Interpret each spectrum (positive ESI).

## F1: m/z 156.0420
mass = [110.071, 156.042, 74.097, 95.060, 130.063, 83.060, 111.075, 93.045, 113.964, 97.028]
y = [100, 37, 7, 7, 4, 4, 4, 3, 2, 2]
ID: Likely inorganic or metal-containing ion. This scan alone may not settle the call. Eluted at 14 s.

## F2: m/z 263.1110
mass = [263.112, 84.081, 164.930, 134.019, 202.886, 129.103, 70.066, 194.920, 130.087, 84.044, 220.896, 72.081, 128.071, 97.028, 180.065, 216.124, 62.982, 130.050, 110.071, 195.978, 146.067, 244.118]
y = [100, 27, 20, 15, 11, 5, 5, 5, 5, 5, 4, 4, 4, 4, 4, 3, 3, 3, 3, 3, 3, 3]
assignment = ["C10H16N4NaO3+ (precursor)", "C5H10N+", "", "", "", "C6H13N2O+", "C4H8N+", "", "C6H12NO2+", "C4H6NO+", "", "C4H10N+", "C6H10NO2+", "C5H5O2+", "C9H10NO3+ loss of CH6N3Na", "", "", "C5H8NO3+", "C5H8N3+ histidine immonium", "", "", ""]
ID: [M+Na]+ of C10H16N4O3, probably Anserine, Cn1cncc1CC(NC(=O)CCN)C(=O)O. Likely class: Peptidomimetics. Another ion of the same compound would help confirm this. Eluted at 15 s.

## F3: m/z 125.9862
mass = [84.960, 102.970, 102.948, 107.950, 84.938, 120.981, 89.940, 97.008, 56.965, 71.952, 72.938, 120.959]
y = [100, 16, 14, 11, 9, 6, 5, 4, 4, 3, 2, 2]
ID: Likely inorganic or metal-containing ion. Eluted at 5 s.

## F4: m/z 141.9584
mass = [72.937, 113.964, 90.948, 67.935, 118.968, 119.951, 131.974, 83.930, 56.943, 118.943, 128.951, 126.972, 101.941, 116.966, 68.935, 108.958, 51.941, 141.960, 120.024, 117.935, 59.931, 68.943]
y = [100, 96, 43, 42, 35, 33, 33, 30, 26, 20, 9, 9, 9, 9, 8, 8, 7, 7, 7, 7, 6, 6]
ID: Likely inorganic or metal-containing ion. Eluted at 3 s.

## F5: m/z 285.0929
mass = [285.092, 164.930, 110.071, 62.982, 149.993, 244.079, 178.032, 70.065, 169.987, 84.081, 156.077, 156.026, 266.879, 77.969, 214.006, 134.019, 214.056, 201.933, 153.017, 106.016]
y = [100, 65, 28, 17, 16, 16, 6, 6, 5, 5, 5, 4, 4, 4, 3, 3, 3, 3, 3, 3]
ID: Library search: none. No confident formula. Low-mass fragments fit 156.077 C6H10N3O2+, 84.081 C5H10N+, 70.065 C4H8N+. Eluted at 16 s.

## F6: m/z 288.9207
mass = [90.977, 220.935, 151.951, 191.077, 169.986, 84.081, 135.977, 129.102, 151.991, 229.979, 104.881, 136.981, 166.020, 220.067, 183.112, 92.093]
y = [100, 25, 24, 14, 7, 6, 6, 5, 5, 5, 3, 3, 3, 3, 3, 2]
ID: Likely inorganic or metal-containing ion. Eluted at 14 s.

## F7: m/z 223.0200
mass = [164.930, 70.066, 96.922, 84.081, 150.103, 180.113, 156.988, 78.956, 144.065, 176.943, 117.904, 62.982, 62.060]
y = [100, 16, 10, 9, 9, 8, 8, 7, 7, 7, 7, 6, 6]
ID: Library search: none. No confident formula. Eluted at 16 s.

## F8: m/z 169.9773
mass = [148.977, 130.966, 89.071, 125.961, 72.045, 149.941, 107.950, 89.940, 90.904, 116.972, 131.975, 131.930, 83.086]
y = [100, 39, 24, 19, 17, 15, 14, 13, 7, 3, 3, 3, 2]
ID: Likely inorganic or metal-containing ion. Eluted at 6 s.

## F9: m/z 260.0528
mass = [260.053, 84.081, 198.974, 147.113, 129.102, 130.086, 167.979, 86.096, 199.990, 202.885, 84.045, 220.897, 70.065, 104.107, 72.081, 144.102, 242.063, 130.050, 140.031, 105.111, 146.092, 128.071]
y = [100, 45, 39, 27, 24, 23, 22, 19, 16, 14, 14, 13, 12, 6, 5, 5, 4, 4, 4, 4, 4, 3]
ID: The ion is C11H11NNaO5+. Another ion of the same compound would help confirm this. Eluted at 17 s.

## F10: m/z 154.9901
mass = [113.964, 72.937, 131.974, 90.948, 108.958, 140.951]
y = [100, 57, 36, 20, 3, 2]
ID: Likely inorganic or metal-containing ion. Eluted at 3 s.

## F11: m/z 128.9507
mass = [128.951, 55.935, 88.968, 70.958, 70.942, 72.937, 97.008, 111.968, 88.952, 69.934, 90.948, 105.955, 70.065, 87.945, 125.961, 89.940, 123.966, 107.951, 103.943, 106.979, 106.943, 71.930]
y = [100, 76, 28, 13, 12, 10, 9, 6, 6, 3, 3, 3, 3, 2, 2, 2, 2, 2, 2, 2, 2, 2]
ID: Likely inorganic or metal-containing ion. Eluted at 5 s.

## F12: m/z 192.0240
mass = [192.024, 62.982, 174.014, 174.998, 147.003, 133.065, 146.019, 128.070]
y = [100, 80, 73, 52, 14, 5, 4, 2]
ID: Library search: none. No confident formula. Neutral losses: NH3 to 174.998, H2O to 174.014, CH3NO to 147.003, C5H7NO3 to 62.982. Eluted at 18 s.

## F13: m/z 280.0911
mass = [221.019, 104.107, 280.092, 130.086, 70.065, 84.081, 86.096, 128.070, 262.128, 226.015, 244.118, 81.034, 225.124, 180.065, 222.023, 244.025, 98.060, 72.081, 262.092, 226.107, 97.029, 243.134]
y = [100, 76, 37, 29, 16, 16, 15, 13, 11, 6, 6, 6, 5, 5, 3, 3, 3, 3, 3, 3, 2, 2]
assignment = ["C5H11NaO6P+ (*CCOP(=O)([O-])OCC(O)CO)", "C5H14NO+ choline", "C8H20NNaO6P+ (precursor)", "C6H12NO2+", "C4H8N+", "C5H10N+", "C5H12N+", "C6H10NO2+", "", "", "", "C5H5O+", "", "", "", "", "", "", "", "", "", ""]
ID: [M+Na]+ of C8H20NO6P, probably Glycero-3-phosphocholine, C[N+](C)(C)CCOP(=O)([O-])OCC(O)CO. Likely class: Glycerophospholipids. Eluted at 19 s.
Chance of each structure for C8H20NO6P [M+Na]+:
  0.83 Glycero-3-phosphocholine, C[N+](C)(C)CCOP(=O)([O-])OCC(O)CO
  0.17 none of these

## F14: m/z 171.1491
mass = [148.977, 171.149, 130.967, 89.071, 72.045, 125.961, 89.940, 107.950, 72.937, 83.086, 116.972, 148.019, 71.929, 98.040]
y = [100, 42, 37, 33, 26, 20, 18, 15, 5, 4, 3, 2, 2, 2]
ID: Best ion formula, uncertain: C9H19N2O+. Much of the strong signal is not assigned to this ion. Eluted at 4 s.

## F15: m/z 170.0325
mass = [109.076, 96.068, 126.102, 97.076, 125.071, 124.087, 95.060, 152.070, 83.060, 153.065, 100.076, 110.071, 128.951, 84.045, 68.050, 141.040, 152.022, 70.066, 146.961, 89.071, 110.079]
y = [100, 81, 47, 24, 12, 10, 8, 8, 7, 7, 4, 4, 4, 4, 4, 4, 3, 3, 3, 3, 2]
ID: Best ion formula, uncertain: C4H9KN3O2+. Another ion of the same compound would help confirm this. Much of the strong signal is not assigned to this ion. Eluted at 19 s.

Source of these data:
Sample origin: Rattus
Mass spectrometer: Q Exactive
Study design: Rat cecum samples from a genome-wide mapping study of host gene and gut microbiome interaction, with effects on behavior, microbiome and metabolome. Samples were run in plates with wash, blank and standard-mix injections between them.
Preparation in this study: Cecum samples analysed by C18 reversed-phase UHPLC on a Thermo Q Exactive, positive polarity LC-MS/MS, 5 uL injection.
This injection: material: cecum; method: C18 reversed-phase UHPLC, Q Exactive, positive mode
Data set: SEED - Rat Cecum
Repository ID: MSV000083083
